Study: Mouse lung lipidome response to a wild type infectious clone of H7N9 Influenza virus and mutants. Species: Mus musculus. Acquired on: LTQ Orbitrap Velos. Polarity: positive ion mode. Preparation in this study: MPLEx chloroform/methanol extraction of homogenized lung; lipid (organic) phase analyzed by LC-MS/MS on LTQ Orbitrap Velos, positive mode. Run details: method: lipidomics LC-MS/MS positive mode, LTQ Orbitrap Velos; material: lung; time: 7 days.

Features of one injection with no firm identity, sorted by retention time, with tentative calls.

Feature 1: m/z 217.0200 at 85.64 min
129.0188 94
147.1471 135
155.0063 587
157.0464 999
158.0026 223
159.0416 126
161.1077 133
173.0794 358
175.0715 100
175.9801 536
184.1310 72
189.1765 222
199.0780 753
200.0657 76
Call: Formula: undetermined. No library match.

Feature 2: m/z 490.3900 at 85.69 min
97.0646 61 C6H9O+
100.1123 999 C6H14N+
109.1012 56 C8H13+
121.1011 41 C9H13+
151.1997 37
179.8464 37
195.0329 44
259.1404 38
277.9682 40
313.2095 40
316.3568 37
377.3979 37
383.8111 40
472.3388 72
Call: Tentative composition C30H52NO4+. A better scan would help confirm this. (p = 0.82)

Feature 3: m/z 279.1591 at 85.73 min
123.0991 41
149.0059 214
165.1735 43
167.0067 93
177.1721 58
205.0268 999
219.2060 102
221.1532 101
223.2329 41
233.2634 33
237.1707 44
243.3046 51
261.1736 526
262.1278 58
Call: The ion is C16H23O4+. A better scan would help confirm this. Much of the strong signal is not assigned to this ion.

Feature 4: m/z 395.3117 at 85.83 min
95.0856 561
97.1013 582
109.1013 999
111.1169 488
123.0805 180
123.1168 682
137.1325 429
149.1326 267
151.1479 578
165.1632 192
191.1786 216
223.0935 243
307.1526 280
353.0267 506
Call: By mass alone: 165.1632 C12H21+, 151.1479 C11H19+, 149.1326 C11H17+, 137.1325 C10H17+, 123.1168 C9H15+, 123.0805 C8H11O+, 111.1169 C8H15+, 109.1013 C8H13+, 97.1013 C7H13+, 95.0856 C7H11+. Tentative formulas, best first: C19H43N2O6+ (74% of fragment height). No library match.

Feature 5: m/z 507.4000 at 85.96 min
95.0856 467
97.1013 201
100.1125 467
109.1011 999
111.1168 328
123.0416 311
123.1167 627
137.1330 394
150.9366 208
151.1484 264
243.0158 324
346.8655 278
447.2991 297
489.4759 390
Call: By mass alone: 151.1484 C11H19+, 137.1330 C10H17+, 123.1167 C9H15+, 111.1168 C8H15+, 109.1011 C8H13+, 100.1125 C6H14N+, 97.1013 C7H13+, 95.0856 C7H11+. Formula: undetermined. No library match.

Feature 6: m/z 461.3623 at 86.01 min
100.1122 76
123.0401 31
149.0233 999 C8H5O3+
181.0827 34
183.0648 30
195.0984 46
255.1194 146
269.1362 69
329.1568 58
387.1713 129
389.2417 36
461.3558 168
Call: C29H49O4+; most likely C29H48O4 as [M+H]+. No structure assigned. Likely class: Benzene and substituted derivatives. A better scan would help confirm this. (p = 0.86).
Ranked candidates for C29H48O4 [M+H]+: 0.13 1-O-decyl 2-O-undecyl benzene-1,2-dicarboxylate, CCCCCCCCCCCOC(=O)c1ccccc1C(=O)OCCCCCCCCCC; 0.08 2-henicosoxycarbonylbenzoic acid, CCCCCCCCCCCCCCCCCCCCCOC(=O)c1ccccc1C(=O)O; 0.79 other

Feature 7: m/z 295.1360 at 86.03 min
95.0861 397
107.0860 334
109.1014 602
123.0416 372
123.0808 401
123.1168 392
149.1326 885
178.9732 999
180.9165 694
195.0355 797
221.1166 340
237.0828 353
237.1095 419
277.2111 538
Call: By mass alone: 149.1326 C11H17+, 123.1168 C9H15+, 123.0808 C8H11O+, 109.1014 C8H13+, 107.0860 C8H11+, 95.0861 C7H11+. Formula: undetermined. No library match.

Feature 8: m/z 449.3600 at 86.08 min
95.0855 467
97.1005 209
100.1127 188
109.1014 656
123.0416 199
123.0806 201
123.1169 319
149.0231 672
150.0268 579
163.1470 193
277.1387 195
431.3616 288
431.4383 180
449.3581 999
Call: Tentative composition C26H50NaO4+.

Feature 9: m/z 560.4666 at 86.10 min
100.0203 44
100.1122 999 C6H14N+
135.8367 45
195.0992 57
Call: Tentative composition C35H62NO4+. (p = 0.90)

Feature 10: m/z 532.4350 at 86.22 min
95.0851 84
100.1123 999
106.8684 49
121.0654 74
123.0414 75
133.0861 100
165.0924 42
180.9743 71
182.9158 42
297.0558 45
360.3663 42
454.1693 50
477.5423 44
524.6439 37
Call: Tentative formulas, best first: C33H58NO4+ (42% of fragment height). Assuming C33H58NO4+: fragments: 121.0654 C8H9O+, 100.1123 C6H14N+, 95.0851 C7H11+. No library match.

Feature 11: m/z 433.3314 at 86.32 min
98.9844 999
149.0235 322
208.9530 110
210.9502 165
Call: Tentative composition C27H45O4+. Another ion of the same compound would help confirm this. Much of the strong signal is not assigned to this ion.

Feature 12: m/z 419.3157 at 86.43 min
95.0858 65 C7H11+
100.1118 77
109.1014 81 C8H13+
123.0418 130
127.8609 41
137.0569 64
137.0956 58 C9H13O+
149.0233 999 C8H5O3+
197.0800 75
271.1102 43
304.9242 95
359.0428 68
360.8395 207
361.0184 168
Call: [M+H]+ of C26H42O4; a weak lead is Diisononyl phthalate, CC(C)CCCCCCOC(=O)c1ccccc1C(=O)OCCCCCCC(C)C or something close to it. (p = 0.55).
Ranked candidates for C26H42O4 [M+H]+: 0.49 Diisononyl phthalate, CC(C)CCCCCCOC(=O)c1ccccc1C(=O)OCCCCCCC(C)C; 0.51 other

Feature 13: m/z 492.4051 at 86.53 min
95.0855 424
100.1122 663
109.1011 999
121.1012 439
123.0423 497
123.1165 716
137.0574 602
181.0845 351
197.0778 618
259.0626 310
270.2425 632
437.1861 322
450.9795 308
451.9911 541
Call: Tentative composition C30H54NO4+.

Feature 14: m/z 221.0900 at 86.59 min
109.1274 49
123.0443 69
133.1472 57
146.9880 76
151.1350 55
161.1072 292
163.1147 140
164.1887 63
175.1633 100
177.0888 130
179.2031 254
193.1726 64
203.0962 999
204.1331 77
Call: By mass alone: 161.1072 C10H13N2+, 123.0443 C7H7O2+. Formula: undetermined. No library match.

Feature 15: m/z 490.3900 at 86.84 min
95.0860 48 C7H11+
100.1123 999 C6H14N+
112.9247 40
114.0559 50 C5H8NO2+
123.1145 45
184.9811 43
195.0454 40
296.0556 46
303.8387 52
330.1807 44
461.1123 44
Call: Tentative composition C30H52NO4+. A better scan would help confirm this. (p = 0.57)

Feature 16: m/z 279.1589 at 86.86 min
95.0858 238 C7H11+
109.1014 314 C8H13+
116.9681 190
121.1014 184 C9H13+
123.0808 251 C8H11O+
123.1169 211 C9H15+
135.1172 170 C10H15+
137.0961 310 C9H13O+
149.0235 999 C8H5O3+
149.1323 179 C11H17+
177.1275 152 C12H17O+
201.0464 161
261.1445 158
261.2208 241
Call: C16H23O4+; most likely C16H22O4 as [M+H]+. No structure assigned. (p = 0.83).
Ranked candidates for C16H22O4 [M+H]+: 0.12 Dibutyl phthalate, CCCCOC(=O)c1ccccc1C(=O)OCCCC; 0.88 other

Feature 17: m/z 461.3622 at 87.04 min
100.1120 77
123.0417 32
149.0233 999 C8H5O3+
181.0838 34
195.0305 34
255.1203 160
269.1371 42
329.1560 44
373.3469 30
387.1707 87
389.2450 39
461.3558 136
Call: C29H49O4+; most likely C29H48O4 as [M+H]+. No structure assigned. Likely class: Benzene and substituted derivatives. A better scan would help confirm this. (p = 0.75).
Ranked candidates for C29H48O4 [M+H]+: 0.15 1-O-decyl 2-O-undecyl benzene-1,2-dicarboxylate, CCCCCCCCCCCOC(=O)c1ccccc1C(=O)OCCCCCCCCCC; 0.05 2-henicosoxycarbonylbenzoic acid, CCCCCCCCCCCCCCCCCCCCCOC(=O)c1ccccc1C(=O)O; 0.80 other

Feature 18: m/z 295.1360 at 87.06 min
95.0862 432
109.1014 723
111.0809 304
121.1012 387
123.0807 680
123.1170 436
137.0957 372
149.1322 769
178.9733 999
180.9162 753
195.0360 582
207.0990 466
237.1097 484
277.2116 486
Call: By mass alone: 149.1322 C11H17+, 123.1170 C9H15+, 123.0807 C8H11O+, 121.1012 C9H13+, 111.0809 C7H11O+, 109.1014 C8H13+, 95.0862 C7H11+. Formula: undetermined. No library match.

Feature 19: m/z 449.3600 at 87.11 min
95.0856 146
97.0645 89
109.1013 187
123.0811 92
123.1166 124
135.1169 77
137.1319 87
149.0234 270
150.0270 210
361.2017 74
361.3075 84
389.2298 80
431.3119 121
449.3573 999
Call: By mass alone: 137.1319 C10H17+, 135.1169 C10H15+, 123.1166 C9H15+, 123.0811 C8H11O+, 109.1013 C8H13+, 95.0856 C7H11+. Formula: undetermined. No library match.

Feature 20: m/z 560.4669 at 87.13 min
100.1122 999 C6H14N+
132.9433 54
133.0069 55
134.0779 54
181.0836 71
194.8605 62
197.8705 55
222.9728 56
255.1199 65
264.9132 51
300.3605 58
485.8186 61
542.3694 55
551.4205 55
Call: Tentative composition C35H62NO4+. (p = 0.66)

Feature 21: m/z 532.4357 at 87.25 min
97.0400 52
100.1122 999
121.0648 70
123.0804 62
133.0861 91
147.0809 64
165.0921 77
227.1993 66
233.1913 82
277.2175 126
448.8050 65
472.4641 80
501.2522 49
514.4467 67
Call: Tentative formulas, best first: C33H58NO4+ (47% of fragment height). Assuming C33H58NO4+: main product ions: 277.2175 C18H29O2+, 233.1913 C16H25O+, 165.0921 C10H13O2+, 147.0809 C10H11O+, 123.0804 C8H11O+, 121.0648 C8H9O+, 100.1122 C6H14N+. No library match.

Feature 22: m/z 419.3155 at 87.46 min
100.1123 96
101.1163 59
109.1013 65 C8H13+
123.0420 90
123.0805 54 C8H11O+
137.0574 66
149.0234 999 C8H5O3+
197.0777 48
304.9269 62
359.0447 44
360.8397 142
361.0182 118
361.2338 40
401.3094 57
Call: [M+H]+ of C26H42O4; a weak lead is Diisononyl phthalate, CC(C)CCCCCCOC(=O)c1ccccc1C(=O)OCCCCCCC(C)C or something close to it. (p = 0.55).
Ranked candidates for C26H42O4 [M+H]+: 0.49 Diisononyl phthalate, CC(C)CCCCCCOC(=O)c1ccccc1C(=O)OCCCCCCC(C)C; 0.51 other

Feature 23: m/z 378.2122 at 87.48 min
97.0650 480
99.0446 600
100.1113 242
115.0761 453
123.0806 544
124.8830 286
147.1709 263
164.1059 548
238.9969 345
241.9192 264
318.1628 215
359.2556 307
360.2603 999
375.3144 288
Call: Tentative composition C17H32NO8+. This spectrum alone may not be enough to confirm it.

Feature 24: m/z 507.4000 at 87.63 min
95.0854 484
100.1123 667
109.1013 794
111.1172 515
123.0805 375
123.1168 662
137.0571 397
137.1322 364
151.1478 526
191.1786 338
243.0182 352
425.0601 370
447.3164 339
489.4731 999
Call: By mass alone: 151.1478 C11H19+, 137.1322 C10H17+, 123.1168 C9H15+, 123.0805 C8H11O+, 111.1172 C8H15+, 109.1013 C8H13+, 100.1123 C6H14N+, 95.0854 C7H11+. Formula: undetermined. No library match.

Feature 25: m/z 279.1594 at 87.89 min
95.0858 257 C7H11+
109.1012 288 C8H13+
116.9684 181
121.1013 223 C9H13+
123.0808 165 C8H11O+
123.1167 241 C9H15+
135.1170 158 C10H15+
137.0963 283 C9H13O+
149.0233 999 C8H5O3+
221.1161 173
243.2093 156
261.1414 122
261.1750 149
261.2208 294
Call: [M+H]+ of C16H22O4; a weak lead is Dibutyl phthalate, CCCCOC(=O)c1ccccc1C(=O)OCCCC or something close to it. (p = 0.58).
Ranked candidates for C16H22O4 [M+H]+: 0.11 Dibutyl phthalate, CCCCOC(=O)c1ccccc1C(=O)OCCCC; 0.03 Octyl hydrogen phthalate, CCCCCCCCOC(=O)c1ccccc1C(=O)O; 0.86 other

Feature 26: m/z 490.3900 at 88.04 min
100.1123 999 C6H14N+
110.9898 42
123.0816 49
140.0926 36
159.0111 35
472.4175 55
Call: Tentative composition C30H52NO4+. A better scan would help confirm this. (p = 0.80).
Ranked candidates for C30H48O4 [M+NH4]+: 0.08 Hederagenin, CC1(C)CCC2(C(=O)O)CCC3(C)C(=CCC4C5(C)CCC(O)C(C)(CO)C5CCC43C)C2C1; 0.05 Maslinic acid, CC1(C)CCC2(C(=O)O)CCC3(C)C(=CCC4C5(C)CC(O)C(O)C(C)(C)C5CCC43C)C2C1; 0.04 Corosolic acid, CC1CCC2(C(=O)O)CCC3(C)C(=CCC4C5(C)CC(O)C(O)C(C)(C)C5CCC43C)C2C1C; 0.83 other

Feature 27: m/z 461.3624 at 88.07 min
100.1124 58
123.0414 36
149.0234 999 C8H5O3+
181.0817 32
195.1008 38
255.1205 131
269.1355 54
387.1726 96
389.2516 39
461.3596 155 precursor
Call: C29H49O4+; most likely C29H48O4 as [M+H]+. No structure assigned. A better scan would help confirm this. (p = 0.75).
Ranked candidates for C29H48O4 [M+H]+: 0.15 1-O-decyl 2-O-undecyl benzene-1,2-dicarboxylate, CCCCCCCCCCCOC(=O)c1ccccc1C(=O)OCCCCCCCCCC; 0.05 2-henicosoxycarbonylbenzoic acid, CCCCCCCCCCCCCCCCCCCCCOC(=O)c1ccccc1C(=O)O; 0.80 other

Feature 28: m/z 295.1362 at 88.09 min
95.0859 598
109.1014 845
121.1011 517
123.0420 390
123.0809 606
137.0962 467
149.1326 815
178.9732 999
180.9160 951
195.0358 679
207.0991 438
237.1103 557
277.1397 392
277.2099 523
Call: By mass alone: 149.1326 C11H17+, 137.0962 C9H13O+, 123.0809 C8H11O+, 121.1011 C9H13+, 109.1014 C8H13+, 95.0859 C7H11+. Formula: undetermined. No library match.

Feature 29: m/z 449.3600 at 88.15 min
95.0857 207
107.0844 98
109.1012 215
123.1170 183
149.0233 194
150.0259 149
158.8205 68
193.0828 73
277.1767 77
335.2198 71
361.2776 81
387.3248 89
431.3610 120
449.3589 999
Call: By mass alone: 123.1170 C9H15+, 109.1012 C8H13+, 95.0857 C7H11+. Formula: undetermined. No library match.
